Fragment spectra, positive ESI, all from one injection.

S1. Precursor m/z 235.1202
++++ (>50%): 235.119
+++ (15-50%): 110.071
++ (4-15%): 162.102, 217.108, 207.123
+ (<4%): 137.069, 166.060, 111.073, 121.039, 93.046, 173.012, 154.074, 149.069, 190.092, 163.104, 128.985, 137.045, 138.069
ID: Likely Cyclo(his-pro), O=C1C(Cc2cnc[nH]2)N=C(O)C2CCCN12 (C11H14N4O2, [M+H]+). Likely class: Carboxylic acids and derivatives. RT = 23 s.
Peak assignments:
  235.119 C11H15N4O2+ precursor
  217.108 C11H13N4O+ loss of H2O
  207.123 C10H15N4O+ loss of CO
  166.060 C7H8N3O2+ loss of C4H7N
  162.102 C9H12N3+ loss of C2H3NO2
  149.069 C8H9N2O+ loss of C3H6N2O
  137.069 C7H9N2O+ loss of C4H6N2O
  137.045 C5H5N4O+ loss of C6H10O
  121.039 C6H5N2O+
  110.071 C5H8N3+ histidine immonium
  93.046 C5H5N2+
Candidates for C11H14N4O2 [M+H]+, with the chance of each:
  Cyclo(his-pro), O=C1C(Cc2cnc[nH]2)N=C(O)C2CCCN12: 84%
  not listed: 16%

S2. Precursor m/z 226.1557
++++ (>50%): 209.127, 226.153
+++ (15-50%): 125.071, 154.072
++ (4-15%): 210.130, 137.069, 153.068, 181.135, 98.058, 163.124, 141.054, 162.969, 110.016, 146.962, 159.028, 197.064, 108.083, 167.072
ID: Ion C11H20N3O2+, likely [M+H]+ of C11H19N3O2; structure open. Likely class: Carboxylic acids and derivatives. This scan alone may not settle the call. RT = 26 s.
Peak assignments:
  226.153 C11H20N3O2+ precursor
  209.127 C11H17N2O2+ loss of NH3
  163.124 C10H15N2+ loss of CH5NO2
  137.069 C7H9N2O+ loss of C4H11NO
  125.071 C6H9N2O+
  98.058 C5H8NO+
Candidates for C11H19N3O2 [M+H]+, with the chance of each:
  NCCCCC1NC(=O)C2CCCN2C1=O: 35%
  not listed: 65%

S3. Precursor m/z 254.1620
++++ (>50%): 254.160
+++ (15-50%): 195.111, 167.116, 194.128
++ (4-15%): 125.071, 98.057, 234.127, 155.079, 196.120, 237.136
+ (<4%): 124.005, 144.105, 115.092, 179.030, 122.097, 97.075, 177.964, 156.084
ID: [M+H]+ of C11H19N5O2; a weak lead is Verpacamide A, NC(N)=NCCCC1NC(=O)C2CCCN2C1=O or something close to it. Likely class: Carboxylic acids and derivatives. This scan alone may not settle the call. RT = 31 s.
Peak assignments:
  254.160 C11H20N5O2+ precursor
  237.136 C11H17N4O2+ loss of NH3
  196.120 C8H14N5O+ loss of C3H6O
  194.128 C10H16N3O+ loss of CH4N2O
  167.116 C9H15N2O+ loss of C2H5N3O
  125.071 C6H9N2O+
  122.097 C8H12N+
  97.075 C5H9N2+
Candidates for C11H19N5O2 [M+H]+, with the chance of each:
  Verpacamide A, NC(N)=NCCCC1NC(=O)C2CCCN2C1=O: 65%
  not listed: 35%

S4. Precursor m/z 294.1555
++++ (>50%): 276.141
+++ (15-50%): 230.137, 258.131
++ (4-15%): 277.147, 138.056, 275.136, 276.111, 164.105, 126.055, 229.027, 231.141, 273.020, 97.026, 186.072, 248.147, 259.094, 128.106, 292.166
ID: Ion formula probably C12H24NO7+. RT = 31 s.
Peak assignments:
  276.141 C12H22NO6+ loss of H2O
  258.131 C12H20NO5+ loss of 2 H2O
  248.147 C11H22NO5+ loss of CH2O2
  230.137 C11H20NO4+ loss of CH2O2 + H2O
  138.056 C7H8NO2+
  128.106 C7H14NO+
  126.055 C6H8NO2+

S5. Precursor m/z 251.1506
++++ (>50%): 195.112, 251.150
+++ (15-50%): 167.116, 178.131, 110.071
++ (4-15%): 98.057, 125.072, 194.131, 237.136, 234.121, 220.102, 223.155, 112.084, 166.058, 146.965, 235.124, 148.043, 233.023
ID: Ion C12H19N4O2+, likely [M+H]+ of C12H18N4O2; structure open. Likely class: Carboxylic acids and derivatives. RT = 35 s.
Peak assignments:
  251.150 C12H19N4O2+ precursor
  237.136 C11H17N4O2+ loss of CH2
  234.121 C12H16N3O2+ loss of NH3
  223.155 C11H19N4O+ loss of CO
  195.112 C10H15N2O2+ loss of C2H4N2
  167.116 C9H15N2O+ loss of C3H4N2O
  125.072 C6H9N2O+
  110.071 C5H8N3+
Candidates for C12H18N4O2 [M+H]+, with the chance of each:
  Cyclo(histidyl-leucyl), CC(C)CC1NC(=O)C(Cc2cnc[nH]2)NC1=O: 37%
  not listed: 63%

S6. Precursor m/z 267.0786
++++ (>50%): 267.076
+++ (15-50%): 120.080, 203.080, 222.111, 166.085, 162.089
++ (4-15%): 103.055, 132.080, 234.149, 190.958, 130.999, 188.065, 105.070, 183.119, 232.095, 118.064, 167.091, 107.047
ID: Ion formula probably C10H16N2NaO3S+. This scan alone may not settle the call. RT = 42 s

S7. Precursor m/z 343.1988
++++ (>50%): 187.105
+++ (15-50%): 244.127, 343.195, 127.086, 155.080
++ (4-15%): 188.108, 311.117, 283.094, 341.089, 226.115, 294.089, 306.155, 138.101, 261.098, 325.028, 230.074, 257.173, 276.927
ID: Ion C15H27N4O5+, likely [M+H]+ of C15H26N4O5; structure open. Likely class: Polypeptides. This scan alone may not settle the call. RT = 46 s.
Peak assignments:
  343.195 C15H27N4O5+ precursor
  244.127 C10H18N3O4+ loss of C5H9NO
  187.105 C8H15N2O3+
  155.080 C7H11N2O2+
  138.101 C7H12N3+
  127.086 C6H11N2O+
Candidates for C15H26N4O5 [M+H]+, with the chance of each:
  CC(NC(=O)C1CCCN1C(=O)CNC(=O)C(N)C(C)C)C(=O)O (in silico): 18%
  not listed: 82%

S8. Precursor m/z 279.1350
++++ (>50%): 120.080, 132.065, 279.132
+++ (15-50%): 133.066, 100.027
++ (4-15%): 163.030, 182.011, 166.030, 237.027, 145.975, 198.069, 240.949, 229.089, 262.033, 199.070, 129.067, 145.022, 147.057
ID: Ion formula probably C14H19N2O4+. RT = 48 s.
Peak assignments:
  279.132 C14H19N2O4+ precursor
  199.070 C8H11N2O4+ loss of C6H8
  147.057 C8H7N2O+
  132.065 C5H10NO3+
  129.067 C5H9N2O2+
  120.080 C8H10N+
Candidates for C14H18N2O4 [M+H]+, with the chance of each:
  NC(Cc1ccccc1)C(=O)N1CC(O)CC1C(=O)O: 48%
  not listed: 52%

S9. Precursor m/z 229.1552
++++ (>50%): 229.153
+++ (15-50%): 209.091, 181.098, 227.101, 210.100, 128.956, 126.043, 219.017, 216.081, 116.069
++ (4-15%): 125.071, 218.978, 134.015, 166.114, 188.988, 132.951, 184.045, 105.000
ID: By mass alone: 116.069 C5H10NO2+. No confident formula. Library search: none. RT = 50 s

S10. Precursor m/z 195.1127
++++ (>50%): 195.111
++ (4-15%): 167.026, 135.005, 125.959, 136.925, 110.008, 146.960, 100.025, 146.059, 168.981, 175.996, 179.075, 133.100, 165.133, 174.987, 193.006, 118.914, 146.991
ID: Ion formula probably C10H15N2O2+. This scan alone may not settle the call. RT = 63 s

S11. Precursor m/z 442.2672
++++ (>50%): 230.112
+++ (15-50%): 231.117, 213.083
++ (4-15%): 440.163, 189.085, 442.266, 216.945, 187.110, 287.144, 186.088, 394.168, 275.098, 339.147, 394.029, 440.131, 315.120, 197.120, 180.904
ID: Ion C20H36N5O6+, likely [M+H]+ of C20H35N5O6; structure open. This scan alone may not settle the call. RT = 63 s.
Peak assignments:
  442.266 C20H36N5O6+ precursor
  275.098 C9H15N4O6+
  230.112 C9H16N3O4+
  213.083 C4H13N4O6+
  187.110 C13H15O+
Candidates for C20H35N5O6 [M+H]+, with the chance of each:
  CCC(C)C(N)C(=O)NC(C(=O)N1CCCC1C(=O)NC(CC(N)=O)C(=O)O)C(C)C (in silico): 9%
  CC(C)CC(N)C(=O)NC(C(=O)N1CCCC1C(=O)NC(CC(N)=O)C(=O)O)C(C)C (in silico): 6%
  not listed: 85%

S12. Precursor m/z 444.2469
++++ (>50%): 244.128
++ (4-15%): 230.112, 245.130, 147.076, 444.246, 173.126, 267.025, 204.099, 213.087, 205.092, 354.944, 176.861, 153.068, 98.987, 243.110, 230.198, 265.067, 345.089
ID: Ion C19H34N5O7+, likely [M+H]+ of C19H33N5O7; structure open. This scan alone may not settle the call. RT = 75 s.
Peak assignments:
  444.246 C19H34N5O7+ precursor
  244.128 C10H18N3O4+
  230.198 C10H24N5O+
  230.112 C9H16N3O4+
  213.087 C9H13N2O4+
  205.092 C6H13N4O4+
  153.068 C12H9+
  147.076 C5H11N2O3+
Candidates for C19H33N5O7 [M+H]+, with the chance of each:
  CCC(C)C(NC(=O)C(N)CO)C(=O)N1CCCC1C(=O)NC(CCC(N)=O)C(=O)O (in silico): 11%
  CC(C)CC(NC(=O)C(N)CO)C(=O)N1CCCC1C(=O)NC(CCC(N)=O)C(=O)O (in silico): 6%
  not listed: 83%

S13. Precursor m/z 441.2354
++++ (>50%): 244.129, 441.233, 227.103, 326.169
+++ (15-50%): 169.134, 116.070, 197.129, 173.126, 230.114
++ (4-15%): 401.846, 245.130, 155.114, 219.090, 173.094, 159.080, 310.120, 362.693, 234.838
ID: Ion C20H33N4O7+, likely [M+H]+ of C20H32N4O7; structure open. Likely class: Polypeptides. This scan alone may not settle the call. RT = 79 s.
Peak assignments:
  441.233 C20H33N4O7+ precursor
  326.169 C15H24N3O5+
  310.120 C17H16N3O3+
  244.129 C10H18N3O4+
  227.103 C10H15N2O4+
  219.090 C15H11N2+
  197.129 C10H17N2O2+
  173.126 C8H17N2O2+
  169.134 C9H17N2O+
  159.080 C11H11O+
  116.070 C5H10NO2+
Candidates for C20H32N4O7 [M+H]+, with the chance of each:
  CC(C)C(NC(=O)C1CCCN1)C(=O)NC(CCC(=O)O)C(=O)N1CCCC1C(=O)O (in silico): 20%
  not listed: 80%

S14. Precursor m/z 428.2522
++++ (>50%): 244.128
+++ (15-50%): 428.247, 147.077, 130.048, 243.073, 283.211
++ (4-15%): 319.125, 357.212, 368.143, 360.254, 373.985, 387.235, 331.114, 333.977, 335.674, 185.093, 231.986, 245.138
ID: Ion C19H34N5O6+, likely [M+H]+ of C19H33N5O6; structure open. Likely class: Polypeptides. This scan alone may not settle the call. RT = 80 s.
Peak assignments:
  428.247 C19H34N5O6+ precursor
  357.212 C16H29N4O5+ loss of C3H5NO
  283.211 C14H27N4O2+
  245.138 C12H21O5+
  244.128 C10H18N3O4+
  243.073 C8H11N4O5+
  185.093 C8H13N2O3+
  147.077 C5H11N2O3+
Candidates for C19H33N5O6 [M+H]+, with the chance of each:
  CCC(C)C(NC(=O)C(C)N)C(=O)N1CCCC1C(=O)NC(CCC(N)=O)C(=O)O (in silico): 12%
  CC(C)CC(NC(=O)C(C)N)C(=O)N1CCCC1C(=O)NC(CCC(N)=O)C(=O)O (in silico): 8%
  not listed: 80%

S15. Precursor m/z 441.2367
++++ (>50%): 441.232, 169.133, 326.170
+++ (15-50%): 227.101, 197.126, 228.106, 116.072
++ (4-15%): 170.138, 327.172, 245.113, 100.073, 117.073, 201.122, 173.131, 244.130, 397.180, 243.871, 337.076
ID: Ion C20H33N4O7+, likely [M+H]+ of C20H32N4O7; structure open. Likely class: Polypeptides. This scan alone may not settle the call. RT = 84 s.
Peak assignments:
  441.232 C20H33N4O7+ precursor
  326.170 C15H24N3O5+
  245.113 C10H17N2O5+
  227.101 C10H15N2O4+
  201.122 C9H17N2O3+
  173.131 C13H17+
  169.133 C9H17N2O+
  116.072 C5H10NO2+
Candidates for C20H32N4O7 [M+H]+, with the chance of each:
  CC(C)C(NC(=O)C1CCCN1)C(=O)NC(CCC(=O)O)C(=O)N1CCCC1C(=O)O (in silico): 20%
  not listed: 80%

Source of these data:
Species: Streptococcus vestibularis
Instrument: maXis
Preparation in this study: Biofilm ethyl acetate extraction, then acetonitrile/methanol; UHPLC Kinetex C18 with maXis qTOF, positive ESI, m/z 100-2000, data-dependent MS/MS.
Sample metadata: material: biofilm extract
Data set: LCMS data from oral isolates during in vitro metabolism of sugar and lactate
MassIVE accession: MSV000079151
